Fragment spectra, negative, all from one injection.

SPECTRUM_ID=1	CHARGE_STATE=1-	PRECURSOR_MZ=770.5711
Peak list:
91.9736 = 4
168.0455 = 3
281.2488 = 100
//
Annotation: Likely formula C43H82NO8P ([M-H]-, ion C43H81NO8P-). Class: Glycerophospholipids. RT = 10.7 min Collision energy 27.5.
Possible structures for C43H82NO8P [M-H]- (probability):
PE-NMe2(18:1(11Z)/18:1(9Z)), CCCCCCC=CCCCCCCCCCC(=O)OCC(COP(=O)(O)OCCN(C)C)OC(=O)CCCCCCCC=CCCCCCCCC (11%)
none of these (89%)
Assigned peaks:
281.2488 = C18H33O2-

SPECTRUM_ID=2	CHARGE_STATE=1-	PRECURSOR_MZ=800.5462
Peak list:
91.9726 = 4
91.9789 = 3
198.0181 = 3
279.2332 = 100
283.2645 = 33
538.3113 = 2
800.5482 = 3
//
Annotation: Likely the lipid PS 37:2 (C43H80NO10P, [M-H]-). RT = 10.8 min Collision energy 27.5.
Assigned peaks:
279.2332 = C18H31O2-
283.2645 = C18H35O2-
800.5482 = C43H79NO10P- (precursor)

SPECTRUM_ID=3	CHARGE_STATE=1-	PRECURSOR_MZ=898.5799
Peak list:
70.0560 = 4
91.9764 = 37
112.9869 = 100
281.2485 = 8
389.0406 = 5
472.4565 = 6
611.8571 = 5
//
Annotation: Best ion formula, uncertain: C48H85NO12P-. Another ion of the same compound would help confirm this. RT = 10.8 min Collision energy 27.5.

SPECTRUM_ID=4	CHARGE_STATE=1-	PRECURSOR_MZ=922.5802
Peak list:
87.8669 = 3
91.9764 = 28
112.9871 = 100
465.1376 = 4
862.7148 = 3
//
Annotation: Best ion formula, uncertain: C50H85NO12P-. RT = 10.8 min Collision energy 27.5.

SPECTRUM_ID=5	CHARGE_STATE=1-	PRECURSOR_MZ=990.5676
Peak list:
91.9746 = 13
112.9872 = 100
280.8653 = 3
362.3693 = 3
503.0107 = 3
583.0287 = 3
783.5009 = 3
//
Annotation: Best ion formula, uncertain: C51H86NNaO14P-. Another ion of the same compound would help confirm this. RT = 10.8 min Collision energy 27.5.

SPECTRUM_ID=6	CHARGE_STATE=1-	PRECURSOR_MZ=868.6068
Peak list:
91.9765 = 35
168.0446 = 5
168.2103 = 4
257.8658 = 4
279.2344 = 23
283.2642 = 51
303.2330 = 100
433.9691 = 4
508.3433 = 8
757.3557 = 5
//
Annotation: Likely formula C47H86NO8P ([M+HCOO]-, ion C48H87NO10P-). Class: Glycerophospholipids. RT = 10.8 min Collision energy 27.5.
Assigned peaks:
168.0446 = C4H11NO4P-
279.2344 = C18H31O2-
283.2642 = C18H35O2-
303.2330 = C20H31O2-
508.3433 = C25H51NO7P-

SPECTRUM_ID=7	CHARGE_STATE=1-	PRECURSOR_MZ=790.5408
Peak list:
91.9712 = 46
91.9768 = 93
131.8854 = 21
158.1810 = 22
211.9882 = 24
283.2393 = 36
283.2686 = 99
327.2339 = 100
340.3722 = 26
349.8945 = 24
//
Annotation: Likely formula C45H78NO8P ([M-H]-, ion C45H77NO8P-). Much of the strong signal is not assigned to this ion. RT = 10.8 min Collision energy 27.5.

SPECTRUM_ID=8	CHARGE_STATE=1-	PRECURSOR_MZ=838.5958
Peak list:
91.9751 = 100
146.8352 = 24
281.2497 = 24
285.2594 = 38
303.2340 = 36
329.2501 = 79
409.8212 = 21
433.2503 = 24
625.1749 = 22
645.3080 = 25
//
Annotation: Likely the lipid PC O-38:5 (C46H84NO7P, [M+HCOO]-). RT = 10.8 min Collision energy 27.5.
Assigned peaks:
281.2497 = C18H33O2-
285.2594 = C21H33-
303.2340 = C20H31O2-
329.2501 = C22H33O2-
433.2503 = C25H38O4P-

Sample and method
MS platform: Thermo Q Exactive Orbitrap
Study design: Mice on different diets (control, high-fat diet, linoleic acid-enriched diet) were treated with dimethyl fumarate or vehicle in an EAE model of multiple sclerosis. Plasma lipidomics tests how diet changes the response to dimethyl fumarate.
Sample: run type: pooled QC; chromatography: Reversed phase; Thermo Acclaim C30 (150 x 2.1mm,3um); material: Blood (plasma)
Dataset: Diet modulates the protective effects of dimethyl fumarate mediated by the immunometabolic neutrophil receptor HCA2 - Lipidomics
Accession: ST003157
